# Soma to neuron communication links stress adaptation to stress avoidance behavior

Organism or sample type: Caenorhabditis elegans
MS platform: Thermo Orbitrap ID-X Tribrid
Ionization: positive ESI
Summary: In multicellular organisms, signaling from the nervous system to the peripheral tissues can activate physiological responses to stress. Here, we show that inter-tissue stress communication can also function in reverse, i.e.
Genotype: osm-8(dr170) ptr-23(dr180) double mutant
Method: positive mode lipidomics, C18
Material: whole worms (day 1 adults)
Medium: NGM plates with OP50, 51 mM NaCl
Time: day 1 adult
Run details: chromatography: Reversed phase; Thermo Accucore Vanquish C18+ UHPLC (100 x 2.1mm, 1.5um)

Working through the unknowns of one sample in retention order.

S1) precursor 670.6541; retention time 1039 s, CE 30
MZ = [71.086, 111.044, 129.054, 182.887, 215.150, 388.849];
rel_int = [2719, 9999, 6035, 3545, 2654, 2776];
Tentatively the lipid Cer 41:1;O3 (C41H81NO4, [M+NH4]+). The selected precursor is its M+1 isotope peak. Confidence 0.67. The spectrum may be mixed.

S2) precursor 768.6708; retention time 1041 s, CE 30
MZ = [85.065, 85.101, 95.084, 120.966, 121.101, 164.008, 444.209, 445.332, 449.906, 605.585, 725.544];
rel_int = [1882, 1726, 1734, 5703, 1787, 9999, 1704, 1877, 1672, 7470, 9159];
Fragments with one fitting formula: 121.101 C9H13+, 85.101 C6H13+, 85.065 C5H9O+. The spectrum may be mixed.

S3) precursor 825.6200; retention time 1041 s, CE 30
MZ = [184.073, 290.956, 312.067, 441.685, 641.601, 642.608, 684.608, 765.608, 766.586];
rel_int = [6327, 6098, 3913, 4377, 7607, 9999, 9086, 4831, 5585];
Ion formula C47H87NO8P+; adduct and structure open. The selected precursor is its M+1 isotope peak. Confidence 0.93.

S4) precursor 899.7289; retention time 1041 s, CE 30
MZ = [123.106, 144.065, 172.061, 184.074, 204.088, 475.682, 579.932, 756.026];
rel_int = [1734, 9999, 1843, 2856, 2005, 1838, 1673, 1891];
Fragments with one fitting formula: 172.061 C7H10NO4+, 144.065 C6H10NO3+.

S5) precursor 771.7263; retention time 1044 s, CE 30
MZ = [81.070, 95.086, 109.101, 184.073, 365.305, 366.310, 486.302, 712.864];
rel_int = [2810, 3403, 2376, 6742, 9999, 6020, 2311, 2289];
Fragments with one fitting formula: 109.101 C8H13+, 95.086 C7H11+. The spectrum may be mixed.

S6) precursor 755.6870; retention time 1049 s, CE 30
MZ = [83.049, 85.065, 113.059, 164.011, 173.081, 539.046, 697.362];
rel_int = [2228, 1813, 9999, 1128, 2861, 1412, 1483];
Candidate ion formulas, none certain: C45H91N2O6+ (score 0.43, explains 54%). Fragments with one fitting formula: 113.059 C6H9O2+, 85.065 C5H9O+, 83.049 C5H7O+.

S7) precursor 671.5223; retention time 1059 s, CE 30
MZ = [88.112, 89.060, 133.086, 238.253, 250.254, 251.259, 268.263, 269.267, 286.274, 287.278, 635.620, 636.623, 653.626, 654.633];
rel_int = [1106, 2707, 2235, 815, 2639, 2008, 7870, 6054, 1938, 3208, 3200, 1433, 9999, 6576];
Fragments with one fitting formula: 133.086 C6H13O3+, 89.060 C4H9O2+, 88.112 C5H14N+. Often a marker: 133.086 (polyethylene glycol unit), 89.060 (polyethylene glycol unit); isomers are possible. The spectrum may be mixed.

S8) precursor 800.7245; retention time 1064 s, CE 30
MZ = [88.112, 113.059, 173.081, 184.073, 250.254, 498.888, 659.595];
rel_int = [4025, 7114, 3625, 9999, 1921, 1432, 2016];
Fragments with one fitting formula: 173.081 C9H9N4+, 113.059 C6H9O2+, 88.112 C5H14N+. The spectrum may be mixed.

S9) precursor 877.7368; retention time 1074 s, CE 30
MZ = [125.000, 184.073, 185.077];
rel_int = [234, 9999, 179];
annotation = ["", "C5H15NO4P+", ""]
Ion formula probably C49H102N2O8P+. Confidence 0.65.

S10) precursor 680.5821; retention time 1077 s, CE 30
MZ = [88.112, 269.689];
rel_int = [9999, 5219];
Ion formula probably C41H78NO6+. This scan alone may not settle the call. Confidence 0.85.

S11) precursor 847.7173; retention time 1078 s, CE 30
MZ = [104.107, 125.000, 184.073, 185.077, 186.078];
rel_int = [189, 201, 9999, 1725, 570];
Ion formula probably C48H98N2O7P+. The selected precursor is its M+2 isotope peak. Confidence 0.55.

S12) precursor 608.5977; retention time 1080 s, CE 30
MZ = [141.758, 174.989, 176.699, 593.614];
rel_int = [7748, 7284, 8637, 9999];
Ion formula C39H78NO3+; adduct and structure open. This scan alone may not settle the call. Much of the strong signal is not assigned to this ion.

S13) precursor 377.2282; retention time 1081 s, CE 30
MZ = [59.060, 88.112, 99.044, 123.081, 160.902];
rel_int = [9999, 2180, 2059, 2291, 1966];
Candidate ion formulas, none certain: C17H33N2O7+ (score 0.56, explains 68%). Assuming C17H33N2O7+: peaks explained: 123.081 C8H11O+, 99.044 C5H7O2+, 88.112 C5H14N+, 59.060 C2H7N2+. The spectrum may be mixed.

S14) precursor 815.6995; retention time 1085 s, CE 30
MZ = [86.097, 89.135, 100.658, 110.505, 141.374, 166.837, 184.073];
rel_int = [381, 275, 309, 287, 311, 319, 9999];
annotation = ["", "", "", "", "", "", "C5H15NO4P+"]
C47H96N2O6P+; most likely C47H95N2O6P as [M+H]+. No structure assigned. Confidence 0.83.

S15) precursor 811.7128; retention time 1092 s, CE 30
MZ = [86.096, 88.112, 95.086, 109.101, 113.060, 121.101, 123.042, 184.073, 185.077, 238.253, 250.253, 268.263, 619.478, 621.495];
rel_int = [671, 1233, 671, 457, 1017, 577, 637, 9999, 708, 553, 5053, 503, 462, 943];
Fragments with one fitting formula: 113.060 C6H9O2+, 95.086 C7H11+, 88.112 C5H14N+, 86.096 C5H12N+.

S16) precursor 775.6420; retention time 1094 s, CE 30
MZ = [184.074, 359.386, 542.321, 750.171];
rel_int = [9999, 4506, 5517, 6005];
Ion formula probably C44H89NO7P+. The selected precursor is its M+1 isotope peak.

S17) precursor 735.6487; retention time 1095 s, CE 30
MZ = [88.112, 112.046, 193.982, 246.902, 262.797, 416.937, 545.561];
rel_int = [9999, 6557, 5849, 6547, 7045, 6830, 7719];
Ion formula probably C46H87O6+. This ion alone may not settle the call. Much of the strong signal is not assigned to this ion.

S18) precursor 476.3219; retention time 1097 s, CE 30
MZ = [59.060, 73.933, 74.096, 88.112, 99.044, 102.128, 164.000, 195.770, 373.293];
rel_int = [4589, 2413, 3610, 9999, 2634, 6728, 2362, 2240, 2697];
Fragments with one fitting formula: 102.128 C6H16N+, 99.044 C5H7O2+, 88.112 C5H14N+, 74.096 C4H12N+, 59.060 C2H7N2+. The spectrum may be mixed.

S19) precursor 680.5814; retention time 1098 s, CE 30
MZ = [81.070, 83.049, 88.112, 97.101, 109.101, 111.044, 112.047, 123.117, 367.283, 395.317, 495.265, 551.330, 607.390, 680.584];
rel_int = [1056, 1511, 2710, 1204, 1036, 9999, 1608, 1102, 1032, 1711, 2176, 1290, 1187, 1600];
annotation = ["C6H9+", "C5H7O+", "", "C7H13+", "C8H13+", "C6H7O2+", "", "C9H15+", "C22H39O4+", "", "", "", "", "C41H78NO6+ precursor"]
Ion formula C41H78NO6+; adduct and structure open. Class: Glycerolipids. This scan alone may not settle the call. Confidence 0.95. The spectrum may be mixed.

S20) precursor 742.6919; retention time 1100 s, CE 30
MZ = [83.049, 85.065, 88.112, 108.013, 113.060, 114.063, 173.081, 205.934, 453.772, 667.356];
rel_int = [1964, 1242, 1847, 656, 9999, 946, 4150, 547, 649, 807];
Fragments with one fitting formula: 173.081 C9H9N4+, 113.060 C6H9O2+, 88.112 C5H14N+, 85.065 C5H9O+, 83.049 C5H7O+.

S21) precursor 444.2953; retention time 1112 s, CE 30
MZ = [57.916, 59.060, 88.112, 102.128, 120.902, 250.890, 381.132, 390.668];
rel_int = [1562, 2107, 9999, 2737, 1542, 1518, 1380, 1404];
Fragments with one fitting formula: 102.128 C6H16N+, 88.112 C5H14N+, 59.060 C2H7N2+. The spectrum may be mixed.

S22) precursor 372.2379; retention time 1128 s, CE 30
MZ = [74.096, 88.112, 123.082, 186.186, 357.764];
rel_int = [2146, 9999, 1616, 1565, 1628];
Fragments with one fitting formula: 88.112 C5H14N+, 74.096 C4H12N+. The spectrum may be mixed.

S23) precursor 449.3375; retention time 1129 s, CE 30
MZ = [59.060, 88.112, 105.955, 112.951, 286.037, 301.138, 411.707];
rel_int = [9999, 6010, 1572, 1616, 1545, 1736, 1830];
annotation = ["C2H7N2+", "C5H14N+", "", "", "", "", ""]
Ion formula probably C26H45N2O4+. This scan alone may not settle the call. Confidence 0.83. The spectrum may be mixed.

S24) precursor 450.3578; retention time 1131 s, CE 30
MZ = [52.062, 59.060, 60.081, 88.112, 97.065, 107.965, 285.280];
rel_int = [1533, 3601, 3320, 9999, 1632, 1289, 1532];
Fragments with one fitting formula: 97.065 C6H9O+, 88.112 C5H14N+, 60.081 C3H10N+, 59.060 C2H7N2+. The spectrum may be mixed.

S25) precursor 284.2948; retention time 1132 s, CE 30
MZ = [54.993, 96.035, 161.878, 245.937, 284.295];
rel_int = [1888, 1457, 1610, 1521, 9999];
Ion formula probably C18H38NO+.

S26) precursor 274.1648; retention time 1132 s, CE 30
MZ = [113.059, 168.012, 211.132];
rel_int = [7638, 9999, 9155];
annotation = ["C6H9O2+", "", "C12H19O3+ (CH5NO2 lost)"]
Ion formula probably C13H24NO5+. This scan alone may not settle the call. Confidence 0.71. The spectrum may be mixed.

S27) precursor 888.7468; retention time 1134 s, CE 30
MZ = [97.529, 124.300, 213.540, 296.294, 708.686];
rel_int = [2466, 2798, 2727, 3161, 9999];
annotation = ["", "", "", "C19H38NO+", "C45H90NO4+"]
C51H102NO10+; most likely C51H101NO10 as [M+H]+. No structure assigned. Class: Sphingolipids. This scan alone may not settle the call. Confidence 0.88. The spectrum may be mixed.

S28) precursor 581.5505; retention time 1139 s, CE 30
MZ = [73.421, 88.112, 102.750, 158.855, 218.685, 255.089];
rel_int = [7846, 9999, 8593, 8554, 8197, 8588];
Ion formula probably C37H73O4+. This ion alone may not settle the call. Much of the strong signal is not assigned to this ion.

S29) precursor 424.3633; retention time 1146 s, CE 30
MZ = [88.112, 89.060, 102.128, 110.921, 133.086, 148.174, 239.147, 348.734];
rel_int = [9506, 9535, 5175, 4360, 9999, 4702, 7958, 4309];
Ion formula C22H50NO6+; adduct and structure open. Class: Organooxygen compounds. This scan alone may not settle the call. Confidence 0.97. The spectrum may be mixed.
